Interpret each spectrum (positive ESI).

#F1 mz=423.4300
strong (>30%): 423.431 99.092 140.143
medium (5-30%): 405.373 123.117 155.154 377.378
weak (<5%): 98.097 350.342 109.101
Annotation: [M+H]+ of C27H54N2O; a weak lead is N-(2,2,6,6-tetramethylpiperidin-4-yl)octadecanamide, CCCCCCCCCCCCCCCCCC(=O)NC1CC(C)(C)NC(C)(C)C1 or something close to it. Estimated probability 0.65. tR 34.9 min.
Structure candidates for C27H54N2O [M+H]+, most likely first: N-(2,2,6,6-tetramethylpiperidin-4-yl)octadecanamide, CCCCCCCCCCCCCCCCCC(=O)NC1CC(C)(C)NC(C)(C)C1 65%; none of these 35%
Assigned peaks: 423.431 = precursor; 377.378 = C26H49O+ (loss of CH6N2); 350.342 = C23H44NO+ (loss of C4H11N); 155.154 = C9H19N2+; 140.143 = C9H18N+; 123.117 = C9H15+; 109.101 = C8H13+; 99.092 = C5H11N2+; 98.097 = C6H12N+

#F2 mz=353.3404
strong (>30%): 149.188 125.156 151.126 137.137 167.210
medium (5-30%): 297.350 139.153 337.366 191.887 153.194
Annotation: Composition C23H45O2+; not identified further. This scan alone may not settle the call. Much of the strong signal is not assigned to this ion. tR 34.9 min.

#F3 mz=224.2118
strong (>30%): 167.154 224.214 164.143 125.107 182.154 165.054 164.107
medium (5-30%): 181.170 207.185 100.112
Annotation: Ion C13H26N3+, likely [M+H]+ of C13H25N3; structure open. This scan alone may not settle the call. Estimated probability 0.81. tR 35.3 min.
Assigned peaks: 224.214 = precursor; 207.185 = C13H23N2+ (loss of NH3); 181.170 = C11H21N2+ (loss of C2H5N); 167.154 = C10H19N2+ (loss of C3H7N); 164.143 = C11H18N+ (loss of C2H8N2); 125.107 = C7H13N2+ (loss of C6H13N); 100.112 = C6H14N+

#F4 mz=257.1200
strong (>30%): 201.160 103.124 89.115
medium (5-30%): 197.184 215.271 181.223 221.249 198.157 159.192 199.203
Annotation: Not annotated. tR 35.2 min.

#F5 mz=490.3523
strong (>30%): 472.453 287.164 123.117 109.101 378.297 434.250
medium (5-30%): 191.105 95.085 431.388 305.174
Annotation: Best ion formula, uncertain: C29H48NO5+. This scan alone may not settle the call. tR 35.1 min.

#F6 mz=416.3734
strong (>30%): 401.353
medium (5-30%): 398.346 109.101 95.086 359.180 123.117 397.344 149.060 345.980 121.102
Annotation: Best ion formula, uncertain: C24H50NO4+. This scan alone may not settle the call. tR 35.1 min.

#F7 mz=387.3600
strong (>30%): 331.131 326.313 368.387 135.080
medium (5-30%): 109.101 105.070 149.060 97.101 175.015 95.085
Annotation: By mass alone: 109.101 C8H13+, 105.070 C8H9+, 97.101 C7H13+, 95.085 C7H11+. tR 35.2 min.

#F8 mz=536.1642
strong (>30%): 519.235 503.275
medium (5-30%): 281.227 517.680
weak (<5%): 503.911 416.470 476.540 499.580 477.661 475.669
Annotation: Likely siloxane background ion. This scan alone may not settle the call. Estimated probability 0.93. tR 35.4 min.

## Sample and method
Species: Homo sapiens
Acquired on: LTQ Orbitrap Velos
Material: primary human airway epithelial cells
Method: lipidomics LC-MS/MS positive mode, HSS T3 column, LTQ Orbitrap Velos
Time: 48 h
Treatment: mock infection
Study: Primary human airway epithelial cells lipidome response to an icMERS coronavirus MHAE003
